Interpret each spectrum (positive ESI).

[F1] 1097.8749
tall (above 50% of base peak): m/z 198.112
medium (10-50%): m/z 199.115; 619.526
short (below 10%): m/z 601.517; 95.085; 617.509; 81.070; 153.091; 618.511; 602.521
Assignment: Low-mass fragments fit 95.085 C7H11+, 81.070 C6H9+. Retention time: 705 s.

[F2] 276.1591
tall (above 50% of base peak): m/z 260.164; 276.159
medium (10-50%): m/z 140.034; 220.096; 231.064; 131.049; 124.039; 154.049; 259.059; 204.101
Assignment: Ion C16H22NO3+, likely [M+H]+ of C16H21NO3; structure open. (p = 0.88). Retention time: 715 s.
Peak assignments: 124.039 C6H6NO2+; 131.049 C9H7O+; 140.034 C6H6NO3+; 154.049 C7H8NO3+; 204.101 C12H14NO2+ (loss of C4H8O); 220.096 C12H14NO3+ (loss of C4H8); 276.159 precursor
Possible structures for C16H21NO3 [M+H]+ (probability): C=C1CC(C)CC2(C)C(C)Oc3ccn(O)c(=O)c3C12 (in silico), p=13%; CC1=CC(C)C2c3c(ccn(O)c3=O)OC(C)(C1)C2C (in silico), p=5%; none of these, p=82%

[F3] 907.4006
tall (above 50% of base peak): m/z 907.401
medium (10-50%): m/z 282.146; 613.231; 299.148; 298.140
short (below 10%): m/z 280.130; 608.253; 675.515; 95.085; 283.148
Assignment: Low-mass fragments fit 95.085 C7H11+. Retention time: 719 s.

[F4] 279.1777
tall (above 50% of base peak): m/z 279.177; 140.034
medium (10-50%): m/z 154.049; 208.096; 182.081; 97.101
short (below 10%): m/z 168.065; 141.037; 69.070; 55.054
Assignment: Ion C16H24NO3+, likely [M+H]+ of C16H23NO3; structure open. The selected precursor is its M+1 isotope peak. (p = 0.87). Retention time: 719 s.

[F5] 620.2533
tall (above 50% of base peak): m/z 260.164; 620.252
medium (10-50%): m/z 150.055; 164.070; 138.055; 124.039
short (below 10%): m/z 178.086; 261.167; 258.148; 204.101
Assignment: Ranked ion formulas (unconfirmed): C27H42NO15+ 0.85. Under C27H42NO15+: assigned ions: 260.164 C16H22NO2+, 258.148 C16H20NO2+, 204.101 C12H14NO2+, 178.086 C10H12NO2+, 164.070 C9H10NO2+, 150.055 C8H8NO2+. Retention time: 721 s.

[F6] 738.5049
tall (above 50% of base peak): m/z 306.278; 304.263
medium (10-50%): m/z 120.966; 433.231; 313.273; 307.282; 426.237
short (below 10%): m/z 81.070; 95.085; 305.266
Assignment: Tentatively the lipid PE 34:2 (C39H74NO8P, [M+Na]+). (p = 0.51). Retention time: 721 s.
Peak assignments: 81.070 C6H9+; 95.085 C7H11+; 304.263 C20H34NO+; 306.278 C20H36NO+; 313.273 C19H37O3+; 426.237 C20H38NNaO5P+; 433.231 C19H39NaO7P+

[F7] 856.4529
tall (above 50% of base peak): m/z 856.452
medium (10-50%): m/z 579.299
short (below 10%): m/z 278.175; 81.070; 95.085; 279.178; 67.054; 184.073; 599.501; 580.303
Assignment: Low-mass fragments fit 95.085 C7H11+, 81.070 C6H9+, 67.054 C5H7+. Retention time: 722 s.

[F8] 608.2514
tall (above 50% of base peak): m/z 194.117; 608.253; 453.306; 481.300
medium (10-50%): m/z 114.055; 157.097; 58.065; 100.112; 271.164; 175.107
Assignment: Low-mass fragments fit 157.097 C7H13N2O2+, 114.055 C5H8NO2+, 100.112 C6H14N+, 58.065 C3H8N+. Retention time: 723 s.

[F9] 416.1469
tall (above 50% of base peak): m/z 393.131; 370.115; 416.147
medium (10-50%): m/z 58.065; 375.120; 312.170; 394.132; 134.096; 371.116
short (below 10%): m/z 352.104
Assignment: Low-mass fragments fit 134.096 C9H12N+, 58.065 C3H8N+. Retention time: 727 s.

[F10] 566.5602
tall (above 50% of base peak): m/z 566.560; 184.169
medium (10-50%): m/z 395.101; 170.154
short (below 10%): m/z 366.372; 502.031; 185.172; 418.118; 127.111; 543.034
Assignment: Ion C35H72N3O2+, likely [M+H]+ of C35H71N3O2; structure open. (p = 0.86). Retention time: 728 s.
Peak assignments: 127.111 C8H15O+; 170.154 C10H20NO+; 184.169 C11H22NO+; 366.372 C24H48NO+; 566.560 precursor
Possible structures for C35H71N3O2 [M+H]+ (probability): CCCCCCCCCCCCCCCCCCCC(=O)NCCCCNCCCNC(=O)CCCCCCC (in silico), p=14%; none of these, p=86%

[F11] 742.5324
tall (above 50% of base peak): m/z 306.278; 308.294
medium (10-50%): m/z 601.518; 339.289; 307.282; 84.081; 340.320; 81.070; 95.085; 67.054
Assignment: [M+H]+ of C41H76NO8P; a weak lead is LNAPE 18:1/N-18:2, CCCCCC=CCC=CCCCCCCCC(=O)NCCOP(=O)(O)OCC(O)COC(=O)CCCCCCCC=CCCCCCCCC or something close to it. Class: Glycerophospholipids. (p = 0.54). Retention time: 730 s.
Peak assignments: 67.054 C5H7+; 81.070 C6H9+; 84.081 C5H10N+; 95.085 C7H11+; 306.278 C20H36NO+; 308.294 C20H38NO+; 339.289 C21H39O3+; 340.320 C21H42NO2+; 601.518 C39H69O4+
Possible structures for C41H76NO8P [M+H]+ (probability): LNAPE 18:1/N-18:2, CCCCCC=CCC=CCCCCCCCC(=O)NCCOP(=O)(O)OCC(O)COC(=O)CCCCCCCC=CCCCCCCCC, p=54%; none of these, p=46%

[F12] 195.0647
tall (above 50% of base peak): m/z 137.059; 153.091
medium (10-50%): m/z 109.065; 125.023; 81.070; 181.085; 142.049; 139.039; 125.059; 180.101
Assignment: Ion C10H11O4+, likely [M+H]+ of C10H10O4; structure open. (p = 0.80). Retention time: 732 s.
Peak assignments: 81.070 C6H9+; 109.065 C7H9O+ (loss of C3H2O3); 125.023 C6H5O3+ (loss of C4H6O); 125.059 C7H9O2+ (loss of C3H2O2); 137.059 C8H9O2+ (loss of C2H2O2); 139.039 C7H7O3+ (loss of C3H4O)

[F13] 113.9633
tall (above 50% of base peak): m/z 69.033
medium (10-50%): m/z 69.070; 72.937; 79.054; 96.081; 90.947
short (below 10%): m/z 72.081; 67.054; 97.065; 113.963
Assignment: Probably not a sample metabolite as such: iron adduct ion, FeC2H4NO+. This scan alone may not settle the call. (p = 0.94). Retention time: 733 s.

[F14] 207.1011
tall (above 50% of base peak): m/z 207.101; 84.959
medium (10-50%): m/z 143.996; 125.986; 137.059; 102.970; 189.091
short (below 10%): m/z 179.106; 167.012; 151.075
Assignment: The ion is C12H15O3+. This scan alone may not settle the call. Much of the strong signal is not assigned to this ion. Retention time: 737 s.

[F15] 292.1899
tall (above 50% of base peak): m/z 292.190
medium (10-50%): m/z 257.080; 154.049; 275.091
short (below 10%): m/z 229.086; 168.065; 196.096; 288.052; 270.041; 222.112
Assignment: Ion C17H26NO3+, likely [M+H]+ of C17H25NO3; structure open. Retention time: 750 s.

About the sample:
Organism listed for the study: Alternaria
Instrument: Q Exactive
Method: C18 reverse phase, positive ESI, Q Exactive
Extract: ethyl acetate
Material: fungal culture extract
Time: 3 weeks
Study: Chemical and Genetic Fungal Diversity
